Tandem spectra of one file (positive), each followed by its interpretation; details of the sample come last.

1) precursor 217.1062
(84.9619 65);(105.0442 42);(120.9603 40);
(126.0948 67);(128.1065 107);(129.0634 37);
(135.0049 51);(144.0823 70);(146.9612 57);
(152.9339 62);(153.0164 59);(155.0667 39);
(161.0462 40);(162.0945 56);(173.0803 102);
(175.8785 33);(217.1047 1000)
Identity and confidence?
Best ion formula, uncertain: C9H14N4NaO+. A better scan would help confirm this. tR 44 s.

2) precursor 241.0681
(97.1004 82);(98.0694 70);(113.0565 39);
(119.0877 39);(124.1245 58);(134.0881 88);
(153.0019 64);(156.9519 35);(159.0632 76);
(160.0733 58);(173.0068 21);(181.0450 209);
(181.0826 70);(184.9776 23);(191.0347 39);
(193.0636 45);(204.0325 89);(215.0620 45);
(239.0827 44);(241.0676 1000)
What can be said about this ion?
Mass differences fit C5H8 to 173.0068. Fragment formulas: 159.0632 C5H12NaO4+, 113.0565 C4H10NaO2+. Best ion formula, uncertain: C9H14NaO6+. tR 54 s.

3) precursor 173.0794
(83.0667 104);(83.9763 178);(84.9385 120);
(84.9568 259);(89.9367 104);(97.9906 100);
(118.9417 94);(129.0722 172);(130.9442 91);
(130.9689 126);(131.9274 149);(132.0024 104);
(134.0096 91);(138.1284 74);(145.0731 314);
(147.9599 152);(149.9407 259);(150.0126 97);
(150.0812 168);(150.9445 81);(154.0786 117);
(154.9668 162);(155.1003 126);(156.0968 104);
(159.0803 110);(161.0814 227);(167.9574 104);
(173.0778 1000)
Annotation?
Unassigned. tR 87 s.

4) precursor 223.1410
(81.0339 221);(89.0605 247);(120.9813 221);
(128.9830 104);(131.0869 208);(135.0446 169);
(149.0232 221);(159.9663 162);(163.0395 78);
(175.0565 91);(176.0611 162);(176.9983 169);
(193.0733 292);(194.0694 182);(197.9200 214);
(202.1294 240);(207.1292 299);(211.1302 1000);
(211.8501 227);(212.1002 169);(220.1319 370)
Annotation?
Fragments with one fitting formula: 89.0605 C4H9O2+. Possible markers: 89.0605 (polyethylene glycol unit). tR 89 s.

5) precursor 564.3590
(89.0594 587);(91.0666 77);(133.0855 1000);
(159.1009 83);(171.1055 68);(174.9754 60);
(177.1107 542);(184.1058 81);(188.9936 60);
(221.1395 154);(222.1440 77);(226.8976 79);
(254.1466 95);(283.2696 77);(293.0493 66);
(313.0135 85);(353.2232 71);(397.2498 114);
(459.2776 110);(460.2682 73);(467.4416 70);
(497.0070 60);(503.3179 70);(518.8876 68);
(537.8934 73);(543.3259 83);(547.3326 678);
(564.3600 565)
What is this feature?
Mass differences fit NH3 to 547.3326. [M+NH4]+ of C24H50O13, probably dodecaethylene glycol, OCCOCCOCCOCCOCCOCCOCCOCCOCCOCCOCCOCCO. Confidence 0.83. tR 91 s.
Structure candidates for C24H50O13 [M+NH4]+, most likely first: dodecaethylene glycol, OCCOCCOCCOCCOCCOCCOCCOCCOCCOCCOCCOCCO: 0.83; COC(COCCOCCOCCOCCOCCOCCOCCOCCOCCOCCO)OC: 0.03; other: 0.14

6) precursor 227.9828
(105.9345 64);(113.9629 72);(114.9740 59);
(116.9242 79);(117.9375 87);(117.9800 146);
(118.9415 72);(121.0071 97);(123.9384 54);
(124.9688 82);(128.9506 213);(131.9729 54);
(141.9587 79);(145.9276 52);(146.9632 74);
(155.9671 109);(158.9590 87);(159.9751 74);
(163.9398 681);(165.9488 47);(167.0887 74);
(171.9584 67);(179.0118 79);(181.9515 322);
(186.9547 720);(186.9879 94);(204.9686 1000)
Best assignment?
Reads as inorganic or metal-containing ion. Confidence 0.80. tR 120 s.

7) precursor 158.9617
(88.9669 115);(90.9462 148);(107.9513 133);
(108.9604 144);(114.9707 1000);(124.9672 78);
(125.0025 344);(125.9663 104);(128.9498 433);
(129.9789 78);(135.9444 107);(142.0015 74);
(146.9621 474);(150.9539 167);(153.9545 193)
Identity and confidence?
Reads as inorganic or metal-containing ion. Confidence 0.80. tR 135 s.

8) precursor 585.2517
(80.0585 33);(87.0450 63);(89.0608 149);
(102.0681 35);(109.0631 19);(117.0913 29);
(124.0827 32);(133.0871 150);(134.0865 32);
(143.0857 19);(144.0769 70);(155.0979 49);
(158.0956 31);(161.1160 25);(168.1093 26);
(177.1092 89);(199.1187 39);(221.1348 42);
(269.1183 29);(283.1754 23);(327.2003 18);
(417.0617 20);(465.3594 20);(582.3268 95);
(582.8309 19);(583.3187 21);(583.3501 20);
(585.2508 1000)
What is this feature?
Fragments with one fitting formula: 143.0857 C11H11+, 117.0913 C6H13O2+, 87.0450 C4H7O2+. tR 160 s.

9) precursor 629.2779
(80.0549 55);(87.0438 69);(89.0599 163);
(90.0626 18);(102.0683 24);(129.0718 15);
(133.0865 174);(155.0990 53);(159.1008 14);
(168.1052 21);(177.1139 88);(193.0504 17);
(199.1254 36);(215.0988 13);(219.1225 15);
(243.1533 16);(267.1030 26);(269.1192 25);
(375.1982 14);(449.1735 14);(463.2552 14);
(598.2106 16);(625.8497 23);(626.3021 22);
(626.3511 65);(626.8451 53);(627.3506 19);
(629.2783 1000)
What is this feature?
Fragments with one fitting formula: 133.0865 C6H13O3+, 89.0599 C4H9O2+, 87.0438 C4H7O2+. Possible markers: 133.0865 (polyethylene glycol unit), 89.0599 (polyethylene glycol unit). tR 161 s.

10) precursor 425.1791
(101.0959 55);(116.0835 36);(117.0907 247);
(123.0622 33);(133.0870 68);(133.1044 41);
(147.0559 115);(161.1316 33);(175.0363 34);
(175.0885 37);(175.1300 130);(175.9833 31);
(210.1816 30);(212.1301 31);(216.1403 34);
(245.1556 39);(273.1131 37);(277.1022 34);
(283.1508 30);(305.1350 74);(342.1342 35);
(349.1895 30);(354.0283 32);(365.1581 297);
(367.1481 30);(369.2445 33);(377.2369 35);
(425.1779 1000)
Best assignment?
Mass differences fit C2H4O2 to 365.1581. tR 168 s.

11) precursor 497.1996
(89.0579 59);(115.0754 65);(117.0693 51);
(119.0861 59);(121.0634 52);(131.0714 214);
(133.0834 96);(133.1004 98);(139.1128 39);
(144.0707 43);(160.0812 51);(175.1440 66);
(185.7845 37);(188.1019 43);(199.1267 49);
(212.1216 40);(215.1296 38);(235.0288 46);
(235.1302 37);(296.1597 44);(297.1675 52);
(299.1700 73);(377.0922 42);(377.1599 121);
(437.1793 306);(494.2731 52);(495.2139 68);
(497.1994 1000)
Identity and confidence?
Mass differences fit C2H4O2 to 437.1793. Fragments with one fitting formula: 139.1128 C9H15O+, 133.1004 C10H13+, 119.0861 C9H11+, 117.0693 C9H9+. tR 177 s.

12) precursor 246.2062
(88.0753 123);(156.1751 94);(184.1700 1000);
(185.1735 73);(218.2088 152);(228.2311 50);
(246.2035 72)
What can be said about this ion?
Formula candidates: C13H28NO3+ 0.90. If right, neutral C13H27NO3, [M+H]+. Assuming C13H28NO3+: assigned ions: 184.1700 C11H22NO+, 156.1751 C10H22N+, 88.0753 C4H10NO+. tR 187 s.

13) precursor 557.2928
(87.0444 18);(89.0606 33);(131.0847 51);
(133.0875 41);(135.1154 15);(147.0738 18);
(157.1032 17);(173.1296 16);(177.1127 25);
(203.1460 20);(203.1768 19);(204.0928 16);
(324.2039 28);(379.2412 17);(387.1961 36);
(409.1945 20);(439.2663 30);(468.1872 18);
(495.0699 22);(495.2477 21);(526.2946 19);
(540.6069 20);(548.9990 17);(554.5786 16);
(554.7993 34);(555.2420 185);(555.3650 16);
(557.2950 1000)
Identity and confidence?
Fragments with one fitting formula: 89.0606 C4H9O2+, 87.0444 C4H7O2+. Possible markers: 89.0606 (polyethylene glycol unit). tR 194 s.

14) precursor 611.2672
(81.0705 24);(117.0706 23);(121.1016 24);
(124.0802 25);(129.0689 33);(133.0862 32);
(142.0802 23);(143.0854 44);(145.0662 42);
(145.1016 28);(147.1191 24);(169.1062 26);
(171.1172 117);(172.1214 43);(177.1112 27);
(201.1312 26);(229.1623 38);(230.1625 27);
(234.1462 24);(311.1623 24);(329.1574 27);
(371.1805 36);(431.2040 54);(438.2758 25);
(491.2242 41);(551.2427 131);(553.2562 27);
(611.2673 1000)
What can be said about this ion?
Mass differences fit C6H12O6 to 431.2040. Best ion formula, uncertain: C28H44NaO13+. A better scan would help confirm this. tR 195 s.

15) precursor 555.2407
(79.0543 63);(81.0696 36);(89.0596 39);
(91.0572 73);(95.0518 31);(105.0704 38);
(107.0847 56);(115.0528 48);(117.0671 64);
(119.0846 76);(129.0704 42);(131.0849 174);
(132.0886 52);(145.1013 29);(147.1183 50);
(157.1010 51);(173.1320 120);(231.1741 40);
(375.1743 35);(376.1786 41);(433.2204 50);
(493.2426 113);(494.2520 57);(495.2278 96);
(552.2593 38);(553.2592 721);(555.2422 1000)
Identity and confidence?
Fragments with one fitting formula: 173.1320 C13H17+, 157.1010 C12H13+, 131.0849 C10H11+, 107.0847 C8H11+, 79.0543 C6H7+. tR 201 s.

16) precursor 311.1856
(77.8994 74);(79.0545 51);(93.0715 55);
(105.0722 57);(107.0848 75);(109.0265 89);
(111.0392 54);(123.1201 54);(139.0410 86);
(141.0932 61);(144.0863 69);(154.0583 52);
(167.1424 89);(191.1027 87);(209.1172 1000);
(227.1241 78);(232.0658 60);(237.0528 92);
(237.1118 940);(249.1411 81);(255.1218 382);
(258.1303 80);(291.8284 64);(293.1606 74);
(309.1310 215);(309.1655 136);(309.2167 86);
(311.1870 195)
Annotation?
Main product ions: 255.1218 C13H19O5+, 237.1118 C13H17O4+, 209.1172 C12H17O3+. Best ion formula, uncertain: C17H27O5+. Confidence 0.59. tR 201 s.

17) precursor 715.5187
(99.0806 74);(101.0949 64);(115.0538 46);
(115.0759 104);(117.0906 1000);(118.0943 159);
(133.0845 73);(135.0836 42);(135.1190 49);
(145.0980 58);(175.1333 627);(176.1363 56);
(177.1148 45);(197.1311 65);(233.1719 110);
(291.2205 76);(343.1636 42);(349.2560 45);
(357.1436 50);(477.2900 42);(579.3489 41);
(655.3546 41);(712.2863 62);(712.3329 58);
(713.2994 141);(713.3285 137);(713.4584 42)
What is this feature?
Assigned ions: 175.1333 C9H19O3+, 117.0906 C6H13O2+, 115.0759 C6H11O2+, 115.0538 C9H7+, 99.0806 C6H11O+. [M+H]+ of C36H74O13, probably PPG (12), CC(O)COC(C)COC(C)COC(C)COC(C)COC(C)COC(C)COC(C)COC(C)COC(C)COC(C)COC(C)CO. Confidence 0.81. tR 207 s.
Structure candidates for C36H74O13 [M+H]+, most likely first: PPG (12), CC(O)COC(C)COC(C)COC(C)COC(C)COC(C)COC(C)COC(C)COC(C)COC(C)COC(C)COC(C)CO: 0.81; other: 0.19

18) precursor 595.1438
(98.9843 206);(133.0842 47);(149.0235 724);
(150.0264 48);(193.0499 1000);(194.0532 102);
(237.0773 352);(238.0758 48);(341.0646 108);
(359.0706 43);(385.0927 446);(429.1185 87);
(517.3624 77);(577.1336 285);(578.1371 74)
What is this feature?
Mass differences fit H2O to 577.1336. Fragment formulas: 577.1336 C30H25O12+, 385.0927 C20H17O8+, 341.0646 C18H13O7+, 237.0773 C12H13O5+, 193.0499 C10H9O4+, 149.0235 C8H5O3+. [M+H]+ of C30H26O13; best candidate, uncertain: O=C(O)c1ccc(C(=O)OCCOC(=O)c2ccc(C(=O)OCCOC(=O)c3ccc(C(=O)OCCO)cc3)cc2)cc1. Confidence 0.58. tR 223 s.
Structure candidates for C30H26O13 [M+H]+, most likely first: O=C(O)c1ccc(C(=O)OCCOC(=O)c2ccc(C(=O)OCCOC(=O)c3ccc(C(=O)OCCO)cc3)cc2)cc1: 0.58; other: 0.42

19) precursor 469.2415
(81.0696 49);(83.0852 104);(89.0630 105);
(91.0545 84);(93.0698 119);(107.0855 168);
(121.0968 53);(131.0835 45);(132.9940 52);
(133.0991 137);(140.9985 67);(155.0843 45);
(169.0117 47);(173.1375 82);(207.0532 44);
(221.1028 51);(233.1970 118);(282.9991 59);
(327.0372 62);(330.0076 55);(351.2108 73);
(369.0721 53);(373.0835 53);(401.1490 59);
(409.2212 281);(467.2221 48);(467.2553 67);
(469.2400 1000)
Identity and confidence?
Mass differences fit C2H4O2 to 409.2212. Fragments with one fitting formula: 121.0968 C4H13N2O2+, 107.0855 C8H11+, 93.0698 C7H9+, 91.0545 C7H7+, 83.0852 C6H11+. Possible markers: 91.0545 (benzyl or tropylium). tR 225 s.

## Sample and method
Organism or sample type: Homo sapiens
Acquired on: maXis
Method: maXis QTOF LC-MS
Title: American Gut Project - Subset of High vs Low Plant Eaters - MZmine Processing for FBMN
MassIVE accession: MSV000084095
